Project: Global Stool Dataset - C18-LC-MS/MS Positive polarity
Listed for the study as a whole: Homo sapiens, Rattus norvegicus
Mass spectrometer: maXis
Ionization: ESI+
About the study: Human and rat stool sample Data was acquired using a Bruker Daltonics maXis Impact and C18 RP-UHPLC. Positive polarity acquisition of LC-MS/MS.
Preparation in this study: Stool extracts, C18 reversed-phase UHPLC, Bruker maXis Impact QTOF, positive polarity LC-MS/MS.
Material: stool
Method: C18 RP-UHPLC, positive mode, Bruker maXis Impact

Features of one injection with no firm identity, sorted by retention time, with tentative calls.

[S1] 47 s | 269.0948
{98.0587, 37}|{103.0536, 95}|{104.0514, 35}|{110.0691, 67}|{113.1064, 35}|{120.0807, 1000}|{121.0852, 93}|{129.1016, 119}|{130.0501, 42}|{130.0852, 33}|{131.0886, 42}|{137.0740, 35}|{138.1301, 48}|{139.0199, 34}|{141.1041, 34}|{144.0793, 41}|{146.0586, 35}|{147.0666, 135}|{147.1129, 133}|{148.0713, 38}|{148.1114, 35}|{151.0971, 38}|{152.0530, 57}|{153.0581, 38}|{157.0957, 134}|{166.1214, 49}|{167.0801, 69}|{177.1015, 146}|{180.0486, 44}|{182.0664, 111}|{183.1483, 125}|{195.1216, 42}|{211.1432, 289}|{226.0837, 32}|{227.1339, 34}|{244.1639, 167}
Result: Best ion formula, uncertain: C12H17N2O3S+.
Possible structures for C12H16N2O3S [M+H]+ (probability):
  Phe-Cys, NC(Cc1ccccc1)C(=O)NC(CS)C(=O)O, p=0.18
  Cysteinyl-phenylalanine, NC(CS)C(=O)NC(Cc1ccccc1)C(=O)O, p=0.04
  other, p=0.78
Peaks:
  177.1015 C10H13N2O+ (C2H4O2S lost)
  167.0801 C8H11N2O2+ (C4H6OS lost)
  166.1214 C10H16NO+ (C2HNO2S lost)
  157.0957 C7H13N2O2+ (C5H4OS lost)
  152.0530 C8H10NS+ (C4H7NO3 lost)
  147.0666 C9H9NO+•
  144.0793 C10H10N+ (C2H7NO3S lost)
  130.0501 C5H8NO3+ (C7H9NS lost)
  129.1016 C6H13N2O+ (C6H4O2S lost)
  120.0807 C8H10N+ (C4H7NO3S lost)
  103.0536 C8H7+ (C4H10N2O3S lost)

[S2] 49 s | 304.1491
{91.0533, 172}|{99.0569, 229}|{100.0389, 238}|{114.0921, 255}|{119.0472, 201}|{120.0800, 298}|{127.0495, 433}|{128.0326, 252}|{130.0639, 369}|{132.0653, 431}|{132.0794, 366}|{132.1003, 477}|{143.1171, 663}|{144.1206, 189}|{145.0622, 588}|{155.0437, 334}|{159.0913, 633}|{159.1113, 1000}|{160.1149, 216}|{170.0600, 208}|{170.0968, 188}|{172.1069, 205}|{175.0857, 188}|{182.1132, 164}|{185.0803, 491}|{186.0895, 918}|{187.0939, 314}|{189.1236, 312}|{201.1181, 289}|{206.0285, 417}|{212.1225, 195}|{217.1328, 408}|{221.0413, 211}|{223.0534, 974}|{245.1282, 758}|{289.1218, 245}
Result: Neutral losses: C5H8O4 to 172.1069. Low-mass fragments fit 170.0968 C12H12N+, 159.0913 C10H11N2+, 132.0653 C5H10NO3+, 127.0495 C5H7N2O2+, 120.0800 C8H10N+, 114.0921 C6H12NO+, 100.0389 C4H6NO2+, 91.0533 C7H7+. Often a marker: 159.0913 (tryptophan immonium), 120.0800 (phenylalanine immonium), 91.0533 (benzyl or tropylium); isomers are possible.

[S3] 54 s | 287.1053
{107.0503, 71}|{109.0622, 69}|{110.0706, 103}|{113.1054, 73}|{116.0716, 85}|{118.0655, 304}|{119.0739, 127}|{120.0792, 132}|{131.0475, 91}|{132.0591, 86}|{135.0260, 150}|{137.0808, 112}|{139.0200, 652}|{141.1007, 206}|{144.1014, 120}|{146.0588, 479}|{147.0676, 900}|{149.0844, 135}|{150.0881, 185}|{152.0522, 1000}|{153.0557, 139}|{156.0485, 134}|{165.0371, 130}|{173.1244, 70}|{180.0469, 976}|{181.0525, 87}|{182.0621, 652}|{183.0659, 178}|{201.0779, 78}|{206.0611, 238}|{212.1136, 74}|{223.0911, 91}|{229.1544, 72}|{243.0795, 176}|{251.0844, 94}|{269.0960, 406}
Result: Candidate ion formulas, none certain: C12H19N2O4S+ (83% of fragment height). If right, neutral C12H18N2O4S, [M+H]+. Under C12H19N2O4S+: peaks explained: 269.0960 C12H17N2O3S+, 251.0844 C12H15N2O2S+, 243.0795 C10H15N2O3S+, 182.0621 C9H12NOS+, 180.0469 C9H10NOS+, 165.0371 C9H9OS+, 152.0522 C8H10NS+, 146.0588 C9H8NO+, 144.1014 C7H14NO2+, 141.1007 C7H13N2O+, 139.0200 C7H7OS+, 137.0808 C5H13O4+, 135.0260 C8H7S+, 118.0655 C8H8N+.

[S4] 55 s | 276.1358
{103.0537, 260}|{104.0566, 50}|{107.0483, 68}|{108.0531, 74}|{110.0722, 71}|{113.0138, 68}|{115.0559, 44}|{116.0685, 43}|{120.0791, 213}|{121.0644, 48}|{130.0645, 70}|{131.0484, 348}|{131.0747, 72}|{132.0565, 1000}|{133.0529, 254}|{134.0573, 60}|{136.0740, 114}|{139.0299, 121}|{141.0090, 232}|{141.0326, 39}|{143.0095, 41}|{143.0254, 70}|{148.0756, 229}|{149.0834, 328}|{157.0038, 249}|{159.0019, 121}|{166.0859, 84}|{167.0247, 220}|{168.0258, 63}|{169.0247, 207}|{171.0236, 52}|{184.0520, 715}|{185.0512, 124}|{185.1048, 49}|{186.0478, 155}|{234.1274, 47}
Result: Probably not a sample metabolite as such: calcium adduct ion, CaC10H24N2O4+.

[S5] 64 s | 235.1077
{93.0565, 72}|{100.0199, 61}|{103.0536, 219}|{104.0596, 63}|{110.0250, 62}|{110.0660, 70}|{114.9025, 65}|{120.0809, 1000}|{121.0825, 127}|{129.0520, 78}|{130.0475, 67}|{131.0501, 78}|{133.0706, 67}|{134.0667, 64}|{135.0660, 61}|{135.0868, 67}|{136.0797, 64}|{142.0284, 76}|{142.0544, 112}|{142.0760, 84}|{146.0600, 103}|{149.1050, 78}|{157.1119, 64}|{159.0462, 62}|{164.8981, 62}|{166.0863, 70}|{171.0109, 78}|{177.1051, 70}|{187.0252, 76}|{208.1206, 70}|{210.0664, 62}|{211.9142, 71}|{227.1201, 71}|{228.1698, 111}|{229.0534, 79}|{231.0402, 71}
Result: C12H15N2O3+; most likely C12H14N2O3 as [M+H]+. No structure assigned. Class: Carboxylic acids and derivatives.
Peaks:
  166.0863 C9H12NO2+ (C3H3NO lost)
  146.0600 C9H8NO+ (C3H7NO2 lost)
  120.0809 C8H10N+ (C4H5NO3 lost)
  103.0536 C8H7+ (C4H8N2O3 lost)

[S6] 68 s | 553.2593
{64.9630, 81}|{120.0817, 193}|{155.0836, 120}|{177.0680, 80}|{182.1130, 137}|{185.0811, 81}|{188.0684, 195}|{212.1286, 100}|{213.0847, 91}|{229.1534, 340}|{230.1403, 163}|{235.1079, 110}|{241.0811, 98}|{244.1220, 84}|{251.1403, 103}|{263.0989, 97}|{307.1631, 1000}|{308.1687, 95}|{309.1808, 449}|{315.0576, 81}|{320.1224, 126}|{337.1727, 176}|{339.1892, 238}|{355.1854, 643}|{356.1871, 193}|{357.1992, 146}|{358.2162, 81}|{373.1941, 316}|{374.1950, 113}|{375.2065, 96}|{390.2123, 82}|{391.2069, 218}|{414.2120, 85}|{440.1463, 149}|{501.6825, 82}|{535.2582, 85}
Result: Neutral losses: C6H10O5 to 391.2069, C6H12O6 to 373.1941, C12H20O10 to 229.1534.

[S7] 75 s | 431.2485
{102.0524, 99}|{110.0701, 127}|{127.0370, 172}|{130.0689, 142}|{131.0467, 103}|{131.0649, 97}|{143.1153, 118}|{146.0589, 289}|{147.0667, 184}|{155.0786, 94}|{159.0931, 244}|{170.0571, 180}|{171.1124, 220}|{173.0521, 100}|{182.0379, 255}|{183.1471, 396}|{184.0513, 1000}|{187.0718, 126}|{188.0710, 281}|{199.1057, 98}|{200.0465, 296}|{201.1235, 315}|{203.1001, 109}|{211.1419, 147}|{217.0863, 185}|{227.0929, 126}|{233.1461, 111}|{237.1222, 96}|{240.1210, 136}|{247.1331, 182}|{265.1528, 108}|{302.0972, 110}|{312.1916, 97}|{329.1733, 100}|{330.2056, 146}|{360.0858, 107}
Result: No confident match or formula.

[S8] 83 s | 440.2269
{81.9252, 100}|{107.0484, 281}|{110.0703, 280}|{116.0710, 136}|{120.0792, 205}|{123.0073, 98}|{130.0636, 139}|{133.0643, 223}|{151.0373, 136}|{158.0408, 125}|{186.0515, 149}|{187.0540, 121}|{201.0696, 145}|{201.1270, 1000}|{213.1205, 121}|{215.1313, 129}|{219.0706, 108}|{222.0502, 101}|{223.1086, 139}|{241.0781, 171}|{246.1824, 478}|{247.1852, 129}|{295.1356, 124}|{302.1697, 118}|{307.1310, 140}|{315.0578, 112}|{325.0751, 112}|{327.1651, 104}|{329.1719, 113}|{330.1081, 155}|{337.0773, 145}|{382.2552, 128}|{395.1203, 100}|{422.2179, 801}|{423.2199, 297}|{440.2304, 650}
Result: Low-mass fragments fit 116.0710 C5H10NO2+, 110.0703 C5H8N3+. Often a marker: 110.0703 (histidine immonium); isomers are possible.

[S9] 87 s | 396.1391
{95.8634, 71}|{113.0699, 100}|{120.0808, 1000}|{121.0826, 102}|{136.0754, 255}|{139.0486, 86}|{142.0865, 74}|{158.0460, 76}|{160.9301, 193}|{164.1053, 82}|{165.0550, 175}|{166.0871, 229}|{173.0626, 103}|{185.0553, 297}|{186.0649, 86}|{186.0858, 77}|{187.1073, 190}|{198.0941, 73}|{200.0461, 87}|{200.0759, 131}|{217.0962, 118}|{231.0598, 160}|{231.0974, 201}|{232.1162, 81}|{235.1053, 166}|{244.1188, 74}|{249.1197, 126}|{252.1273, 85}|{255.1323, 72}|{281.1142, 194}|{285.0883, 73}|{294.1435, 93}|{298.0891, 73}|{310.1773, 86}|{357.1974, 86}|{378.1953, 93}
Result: Best ion formula, uncertain: C17H22N3O8+. This scan alone may not settle the call.
Possible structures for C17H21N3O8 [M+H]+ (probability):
  Asp-Asp-Phe, NC(CC(=O)O)C(=O)NC(CC(=O)O)C(=O)NC(Cc1ccccc1)C(=O)O, p=0.20
  Asp-Phe-Asp, NC(CC(=O)O)C(=O)NC(Cc1ccccc1)C(=O)NC(CC(=O)O)C(=O)O, p=0.03
  other, p=0.77
Peaks:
  294.1435 C14H20N3O4+ (C3H2O4 lost)
  255.1323 C12H19N2O4+ (C5H3NO4 lost)
  244.1188 C11H18NO5+ (C6H4N2O3 lost)
  232.1162 C10H18NO5+ (C7H4N2O3 lost)
  231.0974 C9H15N2O5+ (C8H7NO3 lost)
  231.0598 C8H11N2O6+ (C9H11NO2 lost)
  217.0962 C12H13N2O2+ (C5H9NO6 lost)
  200.0759 C5H14NO7+ (C12H8N2O lost)
  187.1073 C8H15N2O3+
  186.0858 C7H12N3O3+
  186.0649 C10H8N3O+
  185.0553 C7H9N2O4+
  165.0550 C9H9O3+
  142.0865 C7H12NO2+
  136.0754 C8H10NO+
  120.0808 C8H10N+
  113.0699 C5H9N2O+

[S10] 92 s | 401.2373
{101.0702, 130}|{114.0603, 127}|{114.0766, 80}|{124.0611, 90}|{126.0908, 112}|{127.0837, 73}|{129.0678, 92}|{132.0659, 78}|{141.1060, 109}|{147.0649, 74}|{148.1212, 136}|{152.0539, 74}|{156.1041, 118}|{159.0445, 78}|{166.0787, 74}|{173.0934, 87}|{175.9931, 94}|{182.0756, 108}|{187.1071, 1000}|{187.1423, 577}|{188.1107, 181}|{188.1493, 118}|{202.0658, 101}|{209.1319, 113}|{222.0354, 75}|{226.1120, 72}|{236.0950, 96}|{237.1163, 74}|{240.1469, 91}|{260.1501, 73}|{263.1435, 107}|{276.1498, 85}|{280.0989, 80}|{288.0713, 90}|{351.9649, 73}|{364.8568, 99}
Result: Low-mass fragments fit 132.0659 C5H10NO3+, 101.0702 C4H9N2O+.

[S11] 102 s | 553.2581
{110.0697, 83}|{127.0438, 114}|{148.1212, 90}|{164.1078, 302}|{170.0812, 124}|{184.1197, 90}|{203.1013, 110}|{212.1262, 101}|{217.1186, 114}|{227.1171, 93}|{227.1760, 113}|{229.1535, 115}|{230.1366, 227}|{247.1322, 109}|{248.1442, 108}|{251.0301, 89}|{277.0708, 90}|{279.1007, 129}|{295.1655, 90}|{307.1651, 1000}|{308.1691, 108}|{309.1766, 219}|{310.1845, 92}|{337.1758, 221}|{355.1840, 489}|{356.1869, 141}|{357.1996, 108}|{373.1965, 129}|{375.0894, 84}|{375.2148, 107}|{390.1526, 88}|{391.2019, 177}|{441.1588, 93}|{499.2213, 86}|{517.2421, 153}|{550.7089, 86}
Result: Best ion formula, uncertain: C22H38N6NaO9+. The call may need more than this one scan.
Peaks:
  391.2019 C15H32N2NaO8+ (C7H6N4O lost)
  375.0894 C11H15N6O9+ (C11H23Na lost)
  248.1442 C18H18N+
  247.1322 C15H19O3+
  229.1535 C11H21N2O3+
  227.1171 C14H15N2O+
  184.1197 C7H14N5O+
  170.0812 C8H12NO3+

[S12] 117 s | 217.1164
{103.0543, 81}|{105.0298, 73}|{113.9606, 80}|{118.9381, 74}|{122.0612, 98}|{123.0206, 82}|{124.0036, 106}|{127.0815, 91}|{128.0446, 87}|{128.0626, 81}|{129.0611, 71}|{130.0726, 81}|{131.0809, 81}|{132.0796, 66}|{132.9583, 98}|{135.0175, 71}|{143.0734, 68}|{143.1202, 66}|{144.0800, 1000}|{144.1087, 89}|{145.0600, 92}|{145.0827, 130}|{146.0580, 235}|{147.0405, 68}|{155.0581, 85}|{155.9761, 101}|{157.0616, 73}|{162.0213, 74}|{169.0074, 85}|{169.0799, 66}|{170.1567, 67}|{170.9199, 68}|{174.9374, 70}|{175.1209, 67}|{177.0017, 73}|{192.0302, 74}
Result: Low-mass fragments fit 145.0600 C5H9N2O3+, 131.0809 C5H11N2O2+.

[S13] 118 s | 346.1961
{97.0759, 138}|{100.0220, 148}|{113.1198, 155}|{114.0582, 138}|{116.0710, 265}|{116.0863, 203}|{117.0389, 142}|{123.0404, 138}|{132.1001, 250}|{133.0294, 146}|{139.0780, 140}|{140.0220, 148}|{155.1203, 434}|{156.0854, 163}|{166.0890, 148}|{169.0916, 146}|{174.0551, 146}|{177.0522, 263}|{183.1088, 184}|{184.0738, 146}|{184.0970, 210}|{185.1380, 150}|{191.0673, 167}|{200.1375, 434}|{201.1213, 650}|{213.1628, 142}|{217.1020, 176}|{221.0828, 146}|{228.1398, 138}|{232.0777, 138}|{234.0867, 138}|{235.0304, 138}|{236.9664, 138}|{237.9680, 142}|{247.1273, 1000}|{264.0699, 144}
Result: Neutral losses: C6H10O4 to 200.1375. Low-mass fragments fit 116.0710 C5H10NO2+, 97.0759 C5H9N2+.

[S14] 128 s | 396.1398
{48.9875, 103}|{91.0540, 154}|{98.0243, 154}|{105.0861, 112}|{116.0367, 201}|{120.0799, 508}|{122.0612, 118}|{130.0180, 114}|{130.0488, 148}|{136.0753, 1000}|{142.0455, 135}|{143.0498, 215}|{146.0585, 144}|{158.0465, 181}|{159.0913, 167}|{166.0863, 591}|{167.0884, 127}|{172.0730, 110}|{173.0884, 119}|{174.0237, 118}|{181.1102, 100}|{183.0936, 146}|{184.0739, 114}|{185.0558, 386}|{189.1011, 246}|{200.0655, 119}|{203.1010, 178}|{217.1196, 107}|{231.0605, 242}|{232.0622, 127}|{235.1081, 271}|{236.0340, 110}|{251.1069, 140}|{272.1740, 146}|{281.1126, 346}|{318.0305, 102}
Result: Candidate ion formulas, none certain: C17H22N3O8+ (92% of fragment height). If right, neutral C17H21N3O8, [M+H]+. Under C17H22N3O8+: main product ions: 281.1126 C13H17N2O5+, 235.1081 C12H15N2O3+, 231.0605 C8H11N2O6+, 203.1010 C8H15N2O4+, 200.0655 C7H10N3O4+, 189.1011 C11H13N2O+, 185.0558 C7H9N2O4+, 184.0739 C12H10NO+, 174.0237 C2H8NO8+, 166.0863 C9H12NO2+, 159.0913 C10H11N2+, 146.0585 C9H8NO+, 143.0498 C10H7O+, 136.0753 C8H10NO+, 130.0488 C5H8NO3+, 120.0799 C8H10N+, 98.0243 C4H4NO2+, 91.0540 C7H7+.

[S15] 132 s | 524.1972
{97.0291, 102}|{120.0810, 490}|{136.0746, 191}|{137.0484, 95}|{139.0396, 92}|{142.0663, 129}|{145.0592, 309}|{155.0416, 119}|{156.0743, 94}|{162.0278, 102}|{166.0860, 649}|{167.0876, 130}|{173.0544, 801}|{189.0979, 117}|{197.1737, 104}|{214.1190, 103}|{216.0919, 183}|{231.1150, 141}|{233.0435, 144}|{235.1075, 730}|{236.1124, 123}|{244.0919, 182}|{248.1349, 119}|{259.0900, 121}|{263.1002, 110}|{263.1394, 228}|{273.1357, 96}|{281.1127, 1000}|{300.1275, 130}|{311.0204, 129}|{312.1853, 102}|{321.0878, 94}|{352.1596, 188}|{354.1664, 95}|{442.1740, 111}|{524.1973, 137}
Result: Low-mass fragments fit 173.0544 C6H9N2O4+, 120.0810 C8H10N+, 97.0291 C5H5O2+. Often a marker: 120.0810 (phenylalanine immonium); isomers are possible.

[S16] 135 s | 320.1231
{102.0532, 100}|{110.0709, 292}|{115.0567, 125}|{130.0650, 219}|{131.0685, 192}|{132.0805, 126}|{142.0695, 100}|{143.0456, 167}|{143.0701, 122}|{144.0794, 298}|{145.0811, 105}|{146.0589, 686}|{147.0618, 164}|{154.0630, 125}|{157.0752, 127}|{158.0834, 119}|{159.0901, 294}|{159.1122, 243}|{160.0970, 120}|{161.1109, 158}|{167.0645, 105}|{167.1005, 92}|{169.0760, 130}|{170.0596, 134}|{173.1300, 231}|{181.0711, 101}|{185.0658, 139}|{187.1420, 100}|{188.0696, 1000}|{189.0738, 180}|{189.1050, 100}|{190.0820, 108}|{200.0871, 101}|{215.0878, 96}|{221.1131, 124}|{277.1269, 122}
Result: C15H18N3O5+; most likely C15H17N3O5 as [M+H]+. No structure assigned. Class: Carboxylic acids and derivatives.
Possible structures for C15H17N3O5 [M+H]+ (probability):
  O=C(CCC(=O)NC(Cc1c[nH]c2ccccc12)C(=O)O)NO, p=0.20
  aspartyltryptophan, NC(CC(=O)O)C(=O)NC(Cc1c[nH]c2ccccc12)C(=O)O, p=0.10
  Tryptophyl-Aspartate, NC(Cc1c[nH]c2ccccc12)C(=O)NC(CC(=O)O)C(=O)O, p=0.07
  COC(=O)NCC(=O)NC(Cc1c[nH]c2ccccc12)C(=O)O, p=0.05
  NC(CC(=O)NC(Cc1c[nH]c2ccccc12)C(=O)O)C(=O)O, p=0.04
  other, p=0.54
Peaks:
  190.0820 C6H12N3O4+ (C9H6O lost)
  188.0696 C11H10NO2+ (C4H8N2O3 lost)
  170.0596 C11H8NO+ (C4H10N2O4 lost)
  169.0760 C11H9N2+ (C4H9NO5 lost)
  160.0970 C7H14NO3+ (C8H4N2O2 lost)
  159.0901 C10H11N2+ (C5H7NO5 lost)
  158.0834 C10H10N2+•
  157.0752 C10H9N2+ (C5H9NO5 lost)
  154.0630 C8H10O3+•
  146.0589 C9H8NO+ (C6H10N2O4 lost)
  144.0794 C10H10N+ (C5H8N2O5 lost)
  143.0701 C7H11O3+ (C8H7N3O2 lost)
  143.0456 C5H7N2O3+ (C10H11NO2 lost)
  132.0805 C9H10N+ (C6H8N2O5 lost)
  130.0650 C9H8N+ (C6H10N2O5 lost)
  110.0709 C5H8N3+
